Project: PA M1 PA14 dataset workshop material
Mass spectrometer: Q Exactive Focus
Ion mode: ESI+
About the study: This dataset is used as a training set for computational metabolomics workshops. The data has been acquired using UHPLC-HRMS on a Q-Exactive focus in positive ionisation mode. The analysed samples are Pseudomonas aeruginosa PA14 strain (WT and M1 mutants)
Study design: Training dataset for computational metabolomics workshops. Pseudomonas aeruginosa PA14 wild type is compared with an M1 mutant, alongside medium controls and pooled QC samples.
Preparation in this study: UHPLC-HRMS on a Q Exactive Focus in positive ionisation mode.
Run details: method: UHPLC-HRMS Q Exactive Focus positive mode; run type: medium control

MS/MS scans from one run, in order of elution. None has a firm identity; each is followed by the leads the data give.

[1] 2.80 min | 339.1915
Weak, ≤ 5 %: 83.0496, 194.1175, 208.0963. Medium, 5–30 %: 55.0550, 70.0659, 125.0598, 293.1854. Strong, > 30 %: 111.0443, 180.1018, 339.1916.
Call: Likely formula C17H26N2O5 ([M+H]+, ion C17H27N2O5+). Class: Carboxylic acids and derivatives. (p = 0.89).
Peaks: 339.1916 = C17H27N2O5+ precursor; 293.1854 = C16H25N2O3+; 194.1175 = C11H16NO2+; 180.1018 = C10H14NO2+; 125.0598 = C7H9O2+; 111.0443 = C6H7O2+; 83.0496 = C5H7O+; 70.0659 = C4H8N+; 55.0550 = C4H7+

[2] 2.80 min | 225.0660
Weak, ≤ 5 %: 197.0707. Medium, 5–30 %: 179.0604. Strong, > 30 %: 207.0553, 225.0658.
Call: Likely phenazine-1-carboxylic acid, O=C(O)c1cccc2nc3ccccc3nc12 (C13H8N2O2, [M+H]+). Class: Diazanaphthalenes. (p = 0.90).
Chance of each structure for C13H8N2O2 [M+H]+: phenazine-1-carboxylic acid, O=C(O)c1cccc2nc3ccccc3nc12 (0.90); other (0.10)
Peaks: 225.0658 = C13H9N2O2+ precursor; 207.0553 = C13H7N2O+; 179.0604 = C12H7N2+

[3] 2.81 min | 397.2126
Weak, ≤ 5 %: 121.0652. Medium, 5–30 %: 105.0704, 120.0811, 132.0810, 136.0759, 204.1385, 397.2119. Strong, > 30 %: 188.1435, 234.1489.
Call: Likely formula C23H28N2O4 ([M+H]+, ion C23H29N2O4+). Class: Carboxylic acids and derivatives. (p = 0.72).
Peaks: 397.2119 = C23H29N2O4+ precursor; 234.1489 = C14H20NO2+; 204.1385 = C13H18NO+; 188.1435 = C13H18N+; 136.0759 = C8H10NO+; 132.0810 = C9H10N+; 120.0811 = C8H10N+; 105.0704 = C8H9+

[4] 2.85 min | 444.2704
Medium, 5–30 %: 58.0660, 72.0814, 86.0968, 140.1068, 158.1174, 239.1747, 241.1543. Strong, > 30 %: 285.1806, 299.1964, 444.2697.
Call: Likely formula C21H37N3O7 ([M+H]+, ion C21H38N3O7+). Class: Carboxylic acids and derivatives. A better scan would help confirm this. (p = 0.77).
Peaks: 444.2697 = C21H38N3O7+ precursor; 299.1964 = C15H27N2O4+; 285.1806 = C14H25N2O4+; 241.1543 = C12H21N2O3+; 239.1747 = C13H23N2O2+; 158.1174 = C8H16NO2+; 140.1068 = C8H14NO+; 86.0968 = C5H12N+; 72.0814 = C4H10N+; 58.0660 = C3H8N+

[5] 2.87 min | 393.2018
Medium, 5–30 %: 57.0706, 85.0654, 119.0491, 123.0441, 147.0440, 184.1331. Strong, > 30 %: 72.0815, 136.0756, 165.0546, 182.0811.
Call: Likely formula C20H28N2O6 ([M+H]+, ion C20H29N2O6+). Class: Carboxylic acids and derivatives. (p = 0.88).
Peaks: 184.1331 = C10H18NO2+; 182.0811 = C9H12NO3+; 165.0546 = C9H9O3+; 147.0440 = C9H7O2+; 136.0756 = C8H10NO+; 123.0441 = C7H7O2+; 119.0491 = C8H7O+; 85.0654 = C5H9O+; 72.0815 = C4H10N+; 57.0706 = C4H9+

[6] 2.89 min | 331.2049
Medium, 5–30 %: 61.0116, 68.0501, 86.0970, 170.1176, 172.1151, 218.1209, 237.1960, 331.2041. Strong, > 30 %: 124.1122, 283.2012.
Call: Best ion formula, uncertain: C16H31N2O3S+. (p = 0.51).
Peaks: 331.2041 = C16H31N2O3S+ precursor; 283.2012 = C15H27N2O3+; 237.1960 = C14H25N2O+; 218.1209 = C10H20NO2S+; 172.1151 = C9H18NS+; 170.1176 = C9H16NO2+; 124.1122 = C8H14N+; 86.0970 = C5H12N+; 68.0501 = C4H6N+; 61.0116 = C2H5S+

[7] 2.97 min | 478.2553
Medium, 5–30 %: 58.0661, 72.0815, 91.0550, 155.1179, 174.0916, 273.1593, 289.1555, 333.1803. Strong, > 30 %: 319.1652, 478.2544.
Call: Fragments with one fitting formula: 155.1179 C8H15N2O+.

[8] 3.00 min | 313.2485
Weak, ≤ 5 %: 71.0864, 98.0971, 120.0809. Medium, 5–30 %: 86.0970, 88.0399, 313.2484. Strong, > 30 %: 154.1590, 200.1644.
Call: Best ion formula, uncertain: C17H33N2O3+. Class: Carboxylic acids and derivatives. (p = 0.90).
Peaks: 313.2484 = C17H33N2O3+ precursor; 200.1644 = C11H22NO2+; 154.1590 = C10H20N+; 88.0399 = C3H6NO2+; 86.0970 = C5H12N+

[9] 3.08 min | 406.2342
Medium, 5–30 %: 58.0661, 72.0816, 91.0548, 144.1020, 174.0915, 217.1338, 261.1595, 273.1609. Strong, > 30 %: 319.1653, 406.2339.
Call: Fragments with one fitting formula: 144.1020 C7H14NO2+, 91.0548 C7H7+.

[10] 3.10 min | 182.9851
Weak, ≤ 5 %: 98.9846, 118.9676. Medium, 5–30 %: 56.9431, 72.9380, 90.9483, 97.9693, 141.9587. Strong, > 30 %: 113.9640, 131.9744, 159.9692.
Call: Reads as inorganic or metal-containing ion. (p = 0.80)

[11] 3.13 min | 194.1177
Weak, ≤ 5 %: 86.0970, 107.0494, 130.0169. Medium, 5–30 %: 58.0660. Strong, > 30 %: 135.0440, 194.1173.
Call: Tentatively (4-carboxyphenyl)methyl-trimethylazanium, C[N+](C)(C)Cc1ccc(C(=O)O)cc1 (C11H16NO2, [M]+). (p = 0.58).
Chance of each structure for C11H16NO2 [M]+: (4-carboxyphenyl)methyl-trimethylazanium, C[N+](C)(C)Cc1ccc(C(=O)O)cc1 (0.58); (3-carboxyphenyl)methyl-trimethylazanium, C[N+](C)(C)Cc1cccc(C(=O)O)c1 (0.06); other (0.36)
Peaks: 194.1173 = C11H16NO2+ precursor; 135.0440 = C8H7O2+; 107.0494 = C7H7O+; 58.0660 = C3H8N+

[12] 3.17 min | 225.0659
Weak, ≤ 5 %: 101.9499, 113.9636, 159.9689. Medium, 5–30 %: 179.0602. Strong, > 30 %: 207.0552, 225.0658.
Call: Likely phenazine-1-carboxylic acid, O=C(O)c1cccc2nc3ccccc3nc12 (C13H8N2O2, [M+H]+). Class: Diazanaphthalenes. (p = 0.90).
Chance of each structure for C13H8N2O2 [M+H]+: phenazine-1-carboxylic acid, O=C(O)c1cccc2nc3ccccc3nc12 (0.90); other (0.10)
Peaks: 225.0658 = C13H9N2O2+ precursor; 207.0552 = C13H7N2O+; 179.0602 = C12H7N2+

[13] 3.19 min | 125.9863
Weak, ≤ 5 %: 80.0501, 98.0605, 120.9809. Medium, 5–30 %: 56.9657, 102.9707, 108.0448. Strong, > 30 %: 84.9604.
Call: Reads as calcium adduct ion (CaC3H4NO2+). (p = 0.65)

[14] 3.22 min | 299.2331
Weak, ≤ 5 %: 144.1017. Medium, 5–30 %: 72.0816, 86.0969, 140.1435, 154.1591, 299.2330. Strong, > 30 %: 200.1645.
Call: Best ion formula, uncertain: C16H31N2O3+. (p = 0.66).
Peaks: 299.2330 = C16H31N2O3+ precursor; 200.1645 = C11H22NO2+; 154.1591 = C10H20N+; 140.1435 = C9H18N+; 86.0969 = C5H12N+; 72.0816 = C4H10N+

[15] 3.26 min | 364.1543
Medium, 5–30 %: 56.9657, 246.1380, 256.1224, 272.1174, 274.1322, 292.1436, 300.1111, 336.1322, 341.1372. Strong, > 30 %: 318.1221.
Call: Reads as metal adduct ion. (p = 0.56)

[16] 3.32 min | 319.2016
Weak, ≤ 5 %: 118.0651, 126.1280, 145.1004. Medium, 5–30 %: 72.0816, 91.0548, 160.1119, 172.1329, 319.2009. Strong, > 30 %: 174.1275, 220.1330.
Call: Best ion formula, uncertain: C18H27N2O3+. (p = 0.54).
Peaks: 319.2009 = C18H27N2O3+ precursor; 220.1330 = C13H18NO2+; 174.1275 = C12H16N+; 172.1329 = C9H18NO2+; 160.1119 = C11H14N+; 91.0548 = C7H7+; 72.0816 = C4H10N+

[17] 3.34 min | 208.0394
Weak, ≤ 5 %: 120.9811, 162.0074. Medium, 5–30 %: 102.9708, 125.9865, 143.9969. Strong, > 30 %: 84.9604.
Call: Reads as calcium adduct ion (CaC7H10N3O2+). (p = 0.80)

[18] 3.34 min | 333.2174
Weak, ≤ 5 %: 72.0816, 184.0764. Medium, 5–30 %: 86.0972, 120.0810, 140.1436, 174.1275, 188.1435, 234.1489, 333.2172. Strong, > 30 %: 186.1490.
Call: Fragments with one fitting formula: 174.1275 C12H16N+, 140.1436 C9H18N+, 120.0810 C8H10N+. Tentative formulas, best first: C19H29N2O3+, score 0.48.

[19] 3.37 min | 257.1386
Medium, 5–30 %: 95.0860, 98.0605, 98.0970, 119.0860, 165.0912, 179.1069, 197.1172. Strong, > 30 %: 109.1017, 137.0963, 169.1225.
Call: Likely formula C13H20O5 ([M+H]+, ion C13H21O5+). (p = 0.86).
Peaks: 197.1172 = C11H17O3+; 179.1069 = C11H15O2+; 169.1225 = C10H17O2+; 165.0912 = C10H13O2+; 137.0963 = C9H13O+; 119.0860 = C9H11+; 109.1017 = C8H13+; 95.0860 = C7H11+

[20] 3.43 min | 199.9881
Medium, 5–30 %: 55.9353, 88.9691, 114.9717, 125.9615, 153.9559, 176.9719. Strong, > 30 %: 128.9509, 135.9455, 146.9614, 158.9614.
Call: Reads as inorganic or metal-containing ion. (p = 0.80)

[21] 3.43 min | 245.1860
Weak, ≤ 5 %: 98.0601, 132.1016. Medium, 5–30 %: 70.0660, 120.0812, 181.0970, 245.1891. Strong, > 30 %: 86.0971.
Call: [M+H]+ of C12H24N2O3; a weak lead is H-Leu-Ile-OH, CCC(C)C(NC(=O)C(N)CC(C)C)C(=O)O or something close to it. Class: Carboxylic acids and derivatives. (p = 0.57).
Peaks: 120.0812 = C8H10N+; 86.0971 = C5H12N+; 70.0660 = C4H8N+

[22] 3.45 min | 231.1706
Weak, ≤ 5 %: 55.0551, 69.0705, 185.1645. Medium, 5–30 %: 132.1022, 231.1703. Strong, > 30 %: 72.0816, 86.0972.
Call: [M+H]+ of C11H22N2O3; a weak lead is ValylIsoleucine, CCC(C)C(NC(=O)C(N)C(C)C)C(=O)O or something close to it. Class: Carboxylic acids and derivatives. (p = 0.55).
Peaks: 231.1703 = C11H23N2O3+ precursor; 132.1022 = C6H14NO2+; 86.0972 = C5H12N+; 72.0816 = C4H10N+; 55.0551 = C4H7+

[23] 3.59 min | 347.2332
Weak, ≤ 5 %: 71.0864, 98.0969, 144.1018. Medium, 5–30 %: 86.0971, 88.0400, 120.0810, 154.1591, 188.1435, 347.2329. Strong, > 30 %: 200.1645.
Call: Best ion formula, uncertain: C20H31N2O3+. (p = 0.57).
Peaks: 347.2329 = C20H31N2O3+ precursor; 200.1645 = C11H22NO2+; 188.1435 = C13H18N+; 154.1591 = C10H20N+; 120.0810 = C8H10N+; 88.0400 = C3H6NO2+; 86.0971 = C5H12N+

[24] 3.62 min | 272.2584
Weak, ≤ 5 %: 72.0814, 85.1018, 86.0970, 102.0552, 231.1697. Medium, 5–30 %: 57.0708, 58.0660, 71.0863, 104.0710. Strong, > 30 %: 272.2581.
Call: Fragments with one fitting formula: 104.0710 C4H10NO2+, 86.0970 C5H12N+, 85.1018 C6H13+.

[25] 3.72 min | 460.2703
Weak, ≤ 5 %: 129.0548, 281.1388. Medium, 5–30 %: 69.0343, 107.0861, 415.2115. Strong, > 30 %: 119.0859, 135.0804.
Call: Fragments with one fitting formula: 135.0804 C9H11O+, 119.0859 C9H11+, 107.0861 C8H11+. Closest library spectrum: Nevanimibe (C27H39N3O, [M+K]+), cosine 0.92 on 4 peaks; too weak to name it.

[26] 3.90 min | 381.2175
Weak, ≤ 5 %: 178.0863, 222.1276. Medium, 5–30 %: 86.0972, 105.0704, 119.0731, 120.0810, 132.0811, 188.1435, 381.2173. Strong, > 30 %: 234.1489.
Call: Fragments with one fitting formula: 132.0811 C9H10N+, 120.0810 C8H10N+, 105.0704 C8H9+. Tentative formulas, best first: C23H29N2O3+, score 0.28.

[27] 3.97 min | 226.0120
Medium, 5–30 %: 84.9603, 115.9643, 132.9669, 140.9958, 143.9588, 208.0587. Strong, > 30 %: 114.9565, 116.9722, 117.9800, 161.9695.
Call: Reads as inorganic or metal-containing ion. (p = 0.80)

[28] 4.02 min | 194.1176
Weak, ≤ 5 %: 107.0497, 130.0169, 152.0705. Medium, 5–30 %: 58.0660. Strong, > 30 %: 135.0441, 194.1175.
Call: Tentatively (4-carboxyphenyl)methyl-trimethylazanium, C[N+](C)(C)Cc1ccc(C(=O)O)cc1 (C11H16NO2, [M]+). (p = 0.58).
Chance of each structure for C11H16NO2 [M]+: (4-carboxyphenyl)methyl-trimethylazanium, C[N+](C)(C)Cc1ccc(C(=O)O)cc1 (0.58); (3-carboxyphenyl)methyl-trimethylazanium, C[N+](C)(C)Cc1cccc(C(=O)O)c1 (0.06); other (0.36)
Peaks: 194.1175 = C11H16NO2+ precursor; 135.0441 = C8H7O2+; 107.0497 = C7H7O+; 58.0660 = C3H8N+

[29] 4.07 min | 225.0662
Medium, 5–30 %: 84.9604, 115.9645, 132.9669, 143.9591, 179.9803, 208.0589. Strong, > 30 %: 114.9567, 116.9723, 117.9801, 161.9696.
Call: Reads as inorganic or metal-containing ion. (p = 0.80)

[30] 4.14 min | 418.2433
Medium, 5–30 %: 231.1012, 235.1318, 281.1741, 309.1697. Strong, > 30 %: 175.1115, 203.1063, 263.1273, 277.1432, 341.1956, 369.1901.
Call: Likely formula C20H32O8 ([M+NH4]+, ion C20H36NO8+). (p = 0.83).
Peaks: 369.1901 = C19H29O7+; 341.1956 = C18H29O6+; 309.1697 = C17H25O5+; 281.1741 = C16H25O4+; 203.1063 = C13H15O2+; 175.1115 = C12H15O+
